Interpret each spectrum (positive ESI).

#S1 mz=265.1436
233.1174|100 (C14H17O3+),
205.1225|97 (C13H17O2+),
149.0598|78 (C9H9O2+),
247.1693|46,
219.1745|37,
233.1528|35,
177.0912|18 (C11H13O2+),
145.1012|14 (C11H13+),
191.1068|14 (C12H15O2+),
173.0962|14 (C12H13O+),
205.1578|14,
121.0284|10 (C7H5O2+),
187.1484|9 (C14H19+),
159.0808|9 (C11H11O+),
149.0961|9 (C10H13O+),
107.0855|9 (C8H11+),
187.1119|9 (C13H15O+),
135.0804|9 (C9H11O+),
159.1169|8 (C12H15+),
229.1587|8,
121.1012|8 (C9H13+),
119.0857|8 (C9H11+)
Interpretation: Composition C15H21O4+; not identified further. A better scan would help confirm this. (p = 0.98). RT 9.7 min.

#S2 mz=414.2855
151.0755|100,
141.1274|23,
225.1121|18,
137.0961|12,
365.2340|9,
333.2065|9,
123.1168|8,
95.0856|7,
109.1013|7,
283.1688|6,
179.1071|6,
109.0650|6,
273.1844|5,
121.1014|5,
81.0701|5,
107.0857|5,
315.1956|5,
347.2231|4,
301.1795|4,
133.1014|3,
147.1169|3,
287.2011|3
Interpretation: Tentative formulas, best first: C22H40NO6+, score 0.73. Assuming C22H40NO6+: fragment formulas: 333.2065 C20H29O4+, 315.1956 C20H27O3+, 301.1795 C19H25O3+, 283.1688 C19H23O2+, 225.1121 C12H17O4+, 179.1071 C11H15O2+, 151.0755 C9H11O2+, 141.1274 C9H17O+, 137.0961 C9H13O+, 123.1168 C9H15+, 121.1014 C9H13+, 109.1013 C8H13+, 109.0650 C7H9O+, 107.0857 C8H11+, 95.0856 C7H11+, 81.0701 C6H9+. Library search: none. RT 10.5 min.

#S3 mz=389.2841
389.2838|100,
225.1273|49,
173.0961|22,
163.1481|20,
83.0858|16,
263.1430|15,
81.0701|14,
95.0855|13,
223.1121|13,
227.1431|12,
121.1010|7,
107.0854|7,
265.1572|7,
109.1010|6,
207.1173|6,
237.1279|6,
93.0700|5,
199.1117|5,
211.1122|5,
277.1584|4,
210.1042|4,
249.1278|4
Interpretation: Tentative formulas, best first: C28H37O+, score 0.88. Assuming C28H37O+: fragments: 277.1584 C20H21O+, 263.1430 C19H19O+, 249.1278 C18H17O+, 237.1279 C17H17O+, 227.1431 C16H19O+, 225.1273 C16H17O+, 223.1121 C16H15O+, 211.1122 C15H15O+, 207.1173 C16H15+, 199.1117 C14H15O+, 173.0961 C12H13O+, 163.1481 C12H19+, 121.1010 C9H13+, 109.1010 C8H13+, 107.0854 C8H11+, 95.0855 C7H11+, 93.0700 C7H9+, 83.0858 C6H11+, 81.0701 C6H9+. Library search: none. RT 12.3 min.

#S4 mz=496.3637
496.3641|100 (C28H50NO6+ (precursor)),
81.0701|20 (C6H9+),
109.1013|19 (C8H13+),
397.2734|19 (C26H37O3+),
121.1013|9 (C9H13+),
123.1173|9 (C9H15+),
83.0857|7 (C6H11+),
141.1272|7 (C9H17O+),
89.0597|7,
93.0700|7 (C7H9+),
133.1009|6 (C10H13+),
119.0858|6 (C9H11+),
95.0854|6 (C7H11+),
272.1203|5,
107.0861|5 (C8H11+),
322.3463|5 (C22H44N+),
167.1057|5,
287.9570|4,
136.8548|4,
97.9614|4
Interpretation: Tentative composition C28H50NO6+. (p = 0.67). RT 11.2 min.

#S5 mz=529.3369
109.1013|100 (C8H13+),
107.0858|44 (C8H11+),
81.0701|36 (C6H9+),
109.0649|36 (C7H9O+),
135.0802|30 (C9H11O+),
93.0700|29 (C7H9+),
95.0856|29 (C7H11+),
119.0857|28 (C9H11+),
159.1167|27 (C12H15+),
145.1013|26 (C11H13+),
121.1013|26 (C9H13+),
95.0491|25 (C6H7O+),
169.0859|24 (C9H13O3+),
221.1537|24 (C14H21O2+),
133.1013|23 (C10H13+),
105.0700|23 (C8H9+),
159.0809|23 (C11H11O+),
175.1123|23 (C12H15O+),
147.1168|22 (C11H15+),
151.1112|21 (C10H15O+),
155.1066|21 (C9H15O2+),
111.0804|20 (C7H11O+)
Interpretation: Tentative composition C28H49O9+. (p = 0.51). RT 10.2 min.

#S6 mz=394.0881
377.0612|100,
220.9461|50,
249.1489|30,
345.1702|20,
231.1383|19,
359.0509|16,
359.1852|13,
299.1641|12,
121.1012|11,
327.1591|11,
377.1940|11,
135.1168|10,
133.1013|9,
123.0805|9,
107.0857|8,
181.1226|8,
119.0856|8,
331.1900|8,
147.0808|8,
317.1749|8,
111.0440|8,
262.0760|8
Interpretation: Losses from the precursor: NH3 to 377.0612, H2O + NH3 to 359.0509. Low-mass fragments fit 135.1168 C10H15+, 133.1013 C10H13+, 123.0805 C8H11O+, 121.1012 C9H13+, 119.0856 C9H11+, 111.0440 C6H7O2+, 107.0857 C8H11+. Tentative formulas, best first: C19H21ClNO4S+, score 0.14. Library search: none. RT 9.6 min.

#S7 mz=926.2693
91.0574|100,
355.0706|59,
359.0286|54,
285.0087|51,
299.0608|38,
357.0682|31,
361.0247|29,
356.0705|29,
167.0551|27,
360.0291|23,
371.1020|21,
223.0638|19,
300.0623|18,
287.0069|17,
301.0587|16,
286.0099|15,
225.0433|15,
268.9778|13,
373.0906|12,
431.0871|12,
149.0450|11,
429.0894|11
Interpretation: Likely siloxane background ion. (p = 0.95). RT 11.3 min.

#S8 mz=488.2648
488.2629|100 (C27H38NO7+ (precursor)),
95.0857|19 (C7H11+),
81.0701|19 (C6H9+),
364.1383|17 (C18H22NO7+),
109.1012|17 (C8H13+),
456.2358|16,
107.0855|15 (C8H11+),
121.1013|14 (C9H13+),
119.0858|14 (C9H11+),
470.2506|13,
215.1436|12 (C15H19O+),
123.1167|12 (C9H15+),
93.0699|12 (C7H9+),
145.1012|12 (C11H13+),
79.0546|11 (C6H7+),
137.1324|11 (C10H17+),
133.1013|11 (C10H13+),
105.0699|11 (C8H9+),
159.1164|10 (C12H15+),
121.0647|9 (C8H9O+),
147.0801|9 (C10H11O+),
135.1163|9 (C10H15+)
Interpretation: Tentative composition C27H38NO7+. A better scan would help confirm this. (p = 0.80). RT 10.5 min.

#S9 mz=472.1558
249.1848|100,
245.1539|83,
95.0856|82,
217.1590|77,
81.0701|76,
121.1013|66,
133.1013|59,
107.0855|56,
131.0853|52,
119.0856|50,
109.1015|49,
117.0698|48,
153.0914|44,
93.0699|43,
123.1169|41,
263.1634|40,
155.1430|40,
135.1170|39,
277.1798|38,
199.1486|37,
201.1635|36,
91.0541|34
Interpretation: Low-mass fragments fit 155.1430 C10H19O+, 153.0914 C9H13O2+, 135.1170 C10H15+, 133.1013 C10H13+, 131.0853 C10H11+, 123.1169 C9H15+, 121.1013 C9H13+, 119.0856 C9H11+, 117.0698 C9H9+, 109.1015 C8H13+, 107.0855 C8H11+, 95.0856 C7H11+, 93.0699 C7H9+, 91.0541 C7H7+, 81.0701 C6H9+. Tentative formulas, best first: C19H26N3O11+, score 0.30. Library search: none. RT 10.6 min.

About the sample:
Source given for the study: environmental samples
MS platform: Q Exactive
Preparation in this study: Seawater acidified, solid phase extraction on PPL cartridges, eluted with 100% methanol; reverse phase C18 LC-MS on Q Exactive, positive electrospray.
Extract: solid phase extraction (PPL), methanol
Method: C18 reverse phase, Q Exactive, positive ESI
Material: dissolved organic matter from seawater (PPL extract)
Dataset: Lab ETNP 2017 and 2018
Tags: DOM, marine metabolomes
